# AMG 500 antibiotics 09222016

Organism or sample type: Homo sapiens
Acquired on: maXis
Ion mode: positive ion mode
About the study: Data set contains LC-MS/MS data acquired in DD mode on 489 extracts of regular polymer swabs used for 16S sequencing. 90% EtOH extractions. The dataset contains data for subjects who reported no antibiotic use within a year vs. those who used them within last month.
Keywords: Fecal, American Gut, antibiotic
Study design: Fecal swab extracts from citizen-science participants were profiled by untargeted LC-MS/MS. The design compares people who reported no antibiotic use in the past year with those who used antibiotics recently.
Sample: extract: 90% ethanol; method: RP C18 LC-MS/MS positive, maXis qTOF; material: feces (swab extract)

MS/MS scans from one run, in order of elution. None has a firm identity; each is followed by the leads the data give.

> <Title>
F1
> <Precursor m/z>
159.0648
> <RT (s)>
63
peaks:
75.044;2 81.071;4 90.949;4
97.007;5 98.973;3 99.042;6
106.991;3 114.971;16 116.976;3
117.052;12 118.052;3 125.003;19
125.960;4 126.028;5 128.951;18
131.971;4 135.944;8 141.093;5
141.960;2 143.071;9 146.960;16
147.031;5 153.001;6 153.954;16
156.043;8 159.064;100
Tentative composition C7H11O4+. A better scan would help confirm this.

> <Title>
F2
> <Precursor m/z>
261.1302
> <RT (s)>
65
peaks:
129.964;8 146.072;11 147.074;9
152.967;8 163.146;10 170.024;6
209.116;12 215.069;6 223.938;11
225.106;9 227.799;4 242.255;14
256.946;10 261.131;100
Tentative composition C10H22NaO6+. This ion alone may not settle the call.

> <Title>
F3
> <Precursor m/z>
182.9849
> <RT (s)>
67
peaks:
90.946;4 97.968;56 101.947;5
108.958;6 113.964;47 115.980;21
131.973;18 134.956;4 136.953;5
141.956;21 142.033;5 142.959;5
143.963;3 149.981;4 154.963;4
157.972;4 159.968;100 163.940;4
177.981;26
Likely inorganic or metal-containing ion.

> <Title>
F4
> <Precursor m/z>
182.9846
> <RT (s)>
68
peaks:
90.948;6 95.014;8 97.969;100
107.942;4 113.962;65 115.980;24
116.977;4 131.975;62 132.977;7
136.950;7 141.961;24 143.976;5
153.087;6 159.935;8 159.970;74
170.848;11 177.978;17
Likely inorganic or metal-containing ion.

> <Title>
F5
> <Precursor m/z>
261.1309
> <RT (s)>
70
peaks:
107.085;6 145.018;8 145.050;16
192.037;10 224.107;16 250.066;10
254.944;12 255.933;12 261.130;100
Tentative composition C10H22NaO6+. This ion alone may not settle the call.

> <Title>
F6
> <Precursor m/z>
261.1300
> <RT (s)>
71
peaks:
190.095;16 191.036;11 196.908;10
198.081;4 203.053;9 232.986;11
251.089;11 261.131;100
Tentative composition C10H22NaO6+. This ion alone may not settle the call.

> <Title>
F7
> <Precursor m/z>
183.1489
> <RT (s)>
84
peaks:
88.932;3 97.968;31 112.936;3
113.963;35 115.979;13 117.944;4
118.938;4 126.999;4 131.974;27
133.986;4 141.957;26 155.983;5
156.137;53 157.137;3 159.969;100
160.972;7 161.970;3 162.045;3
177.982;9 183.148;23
C10H19N2O+; most likely C10H18N2O as [M+H]+. No structure assigned. Some main peaks are unassigned, so the spectrum may be mixed.

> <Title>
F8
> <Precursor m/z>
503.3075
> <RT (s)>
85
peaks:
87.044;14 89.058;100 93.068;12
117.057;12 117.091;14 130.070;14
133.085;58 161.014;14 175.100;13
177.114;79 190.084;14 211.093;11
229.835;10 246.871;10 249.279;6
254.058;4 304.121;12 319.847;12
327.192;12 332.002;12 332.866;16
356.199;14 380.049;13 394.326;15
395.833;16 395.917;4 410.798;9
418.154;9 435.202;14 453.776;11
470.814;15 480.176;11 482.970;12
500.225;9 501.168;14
Composition C22H47O12+; not identified further. Some main peaks are unassigned, so the spectrum may be mixed.

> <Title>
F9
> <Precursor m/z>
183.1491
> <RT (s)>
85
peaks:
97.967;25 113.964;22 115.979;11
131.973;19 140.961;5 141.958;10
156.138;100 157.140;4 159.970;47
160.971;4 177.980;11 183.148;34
C10H19N2O+; most likely C10H18N2O as [M+H]+. No structure assigned. Some main peaks are unassigned, so the spectrum may be mixed.

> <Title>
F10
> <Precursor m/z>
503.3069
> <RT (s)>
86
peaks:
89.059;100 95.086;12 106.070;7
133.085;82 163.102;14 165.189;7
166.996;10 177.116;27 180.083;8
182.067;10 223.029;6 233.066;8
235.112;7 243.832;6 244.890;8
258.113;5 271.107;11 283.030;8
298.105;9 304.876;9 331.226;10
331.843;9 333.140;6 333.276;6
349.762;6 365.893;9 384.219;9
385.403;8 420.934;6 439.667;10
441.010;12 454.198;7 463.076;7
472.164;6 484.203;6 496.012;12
[M+H]+ of C22H46O12, probably undecaethylene glycol, OCCOCCOCCOCCOCCOCCOCCOCCOCCOCCOCCO. Likely class: Organooxygen compounds.
Ranked candidates for C22H46O12 [M+H]+: undecaethylene glycol, OCCOCCOCCOCCOCCOCCOCCOCCOCCOCCOCCO, p=0.83; none of these, p=0.17
Assigned peaks: m/z 89.059 C4H9O2+ (*CCOCCO); m/z 95.086 C7H11+; m/z 133.085 C6H13O3+ (*CCOCCOCCO); m/z 233.066 C9H13O7+; m/z 235.112 C17H15O+; m/z 333.140 C11H25O11+

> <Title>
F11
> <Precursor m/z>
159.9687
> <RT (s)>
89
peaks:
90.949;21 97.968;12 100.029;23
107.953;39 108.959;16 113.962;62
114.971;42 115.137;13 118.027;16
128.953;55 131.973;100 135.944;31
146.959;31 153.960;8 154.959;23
Tentative composition C4H2NO4S+. A better scan would help confirm this.

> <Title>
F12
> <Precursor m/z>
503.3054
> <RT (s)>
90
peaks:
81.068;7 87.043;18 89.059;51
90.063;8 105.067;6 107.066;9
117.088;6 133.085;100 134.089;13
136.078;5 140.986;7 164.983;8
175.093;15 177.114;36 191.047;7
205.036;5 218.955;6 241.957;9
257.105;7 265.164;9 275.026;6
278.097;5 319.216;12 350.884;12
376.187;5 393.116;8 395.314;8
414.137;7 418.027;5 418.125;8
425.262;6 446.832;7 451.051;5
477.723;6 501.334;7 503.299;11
[M+H]+ of C22H46O12, probably undecaethylene glycol, OCCOCCOCCOCCOCCOCCOCCOCCOCCOCCOCCO.
Ranked candidates for C22H46O12 [M+H]+: undecaethylene glycol, OCCOCCOCCOCCOCCOCCOCCOCCOCCOCCOCCO, p=0.83; none of these, p=0.17
Assigned peaks: m/z 87.043 C4H7O2+; m/z 89.059 C4H9O2+ (*CCOCCO); m/z 133.085 C6H13O3+ (*CCOCCOCCO); m/z 265.164 C12H25O6+ (*CCOCCOCCOCCOCCOCCO)

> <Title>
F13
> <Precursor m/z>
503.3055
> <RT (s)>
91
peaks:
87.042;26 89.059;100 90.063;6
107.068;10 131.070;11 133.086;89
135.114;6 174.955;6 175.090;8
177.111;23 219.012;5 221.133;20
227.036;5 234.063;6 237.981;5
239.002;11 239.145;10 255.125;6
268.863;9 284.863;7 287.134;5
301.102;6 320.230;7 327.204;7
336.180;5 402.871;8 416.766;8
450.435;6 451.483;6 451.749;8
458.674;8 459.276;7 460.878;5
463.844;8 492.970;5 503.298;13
[M+H]+ of C22H46O12, probably undecaethylene glycol, OCCOCCOCCOCCOCCOCCOCCOCCOCCOCCOCCO. Likely class: Organooxygen compounds.
Ranked candidates for C22H46O12 [M+H]+: undecaethylene glycol, OCCOCCOCCOCCOCCOCCOCCOCCOCCOCCOCCO, p=0.83; none of these, p=0.17
Assigned peaks: m/z 89.059 C4H9O2+ (*CCOCCO); m/z 131.070 C6H11O3+; m/z 133.086 C6H13O3+ (*CCOCCOCCO); m/z 177.111 C8H17O4+ (*CCOCCOCCOCCO); m/z 219.012 C7H7O8+; m/z 221.133 C17H17+; m/z 287.134 C10H23O9+; m/z 459.276 C20H43O11+

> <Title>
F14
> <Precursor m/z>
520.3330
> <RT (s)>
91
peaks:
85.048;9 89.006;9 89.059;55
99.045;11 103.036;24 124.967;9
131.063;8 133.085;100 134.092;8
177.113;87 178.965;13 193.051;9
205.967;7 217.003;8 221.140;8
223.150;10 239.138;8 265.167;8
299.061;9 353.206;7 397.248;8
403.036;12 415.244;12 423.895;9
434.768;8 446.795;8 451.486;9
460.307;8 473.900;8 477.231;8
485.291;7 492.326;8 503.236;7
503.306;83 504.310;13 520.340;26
[M+NH4]+ of C22H46O12, probably undecaethylene glycol, OCCOCCOCCOCCOCCOCCOCCOCCOCCOCCOCCO. Likely class: Organooxygen compounds.
Ranked candidates for C22H46O12 [M+NH4]+: undecaethylene glycol, OCCOCCOCCOCCOCCOCCOCCOCCOCCOCCOCCO, p=0.83; none of these, p=0.17
Assigned peaks: m/z 89.059 C4H9O2+ (*CCOCCO); m/z 99.045 C5H7O2+; m/z 133.085 C6H13O3+ (*CCOCCOCCO); m/z 485.291 C22H45O11+; m/z 503.306 C22H47O12+

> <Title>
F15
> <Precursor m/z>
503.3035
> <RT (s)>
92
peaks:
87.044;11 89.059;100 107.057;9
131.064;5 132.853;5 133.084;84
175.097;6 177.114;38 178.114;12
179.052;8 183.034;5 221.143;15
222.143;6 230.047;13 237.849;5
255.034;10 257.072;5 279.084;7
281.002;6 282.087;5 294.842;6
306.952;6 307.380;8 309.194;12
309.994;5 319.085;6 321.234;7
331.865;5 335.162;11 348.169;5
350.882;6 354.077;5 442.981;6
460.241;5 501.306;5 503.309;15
[M+H]+ of C22H46O12, probably undecaethylene glycol, OCCOCCOCCOCCOCCOCCOCCOCCOCCOCCOCCO.

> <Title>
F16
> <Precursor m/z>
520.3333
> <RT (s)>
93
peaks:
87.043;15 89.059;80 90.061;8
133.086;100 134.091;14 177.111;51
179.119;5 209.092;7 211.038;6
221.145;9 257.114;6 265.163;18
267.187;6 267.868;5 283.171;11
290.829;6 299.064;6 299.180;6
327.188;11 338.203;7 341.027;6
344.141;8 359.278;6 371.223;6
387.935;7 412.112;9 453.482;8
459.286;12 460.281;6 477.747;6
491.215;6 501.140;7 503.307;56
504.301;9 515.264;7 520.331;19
[M+NH4]+ of C22H46O12, probably undecaethylene glycol, OCCOCCOCCOCCOCCOCCOCCOCCOCCOCCOCCO.
Ranked candidates for C22H46O12 [M+NH4]+: undecaethylene glycol, OCCOCCOCCOCCOCCOCCOCCOCCOCCOCCOCCO, p=0.86; none of these, p=0.14
Assigned peaks: m/z 89.059 C4H9O2+ (*CCOCCO); m/z 133.086 C6H13O3+ (*CCOCCOCCO); m/z 177.111 C8H17O4+ (*CCOCCOCCOCCO); m/z 265.163 C12H25O6+ (*CCOCCOCCOCCOCCOCCO); m/z 359.278 C20H39O5+; m/z 503.307 C22H47O12+; m/z 504.301 C21H46NO12+; m/z 520.331 C22H50NO12+ (precursor)
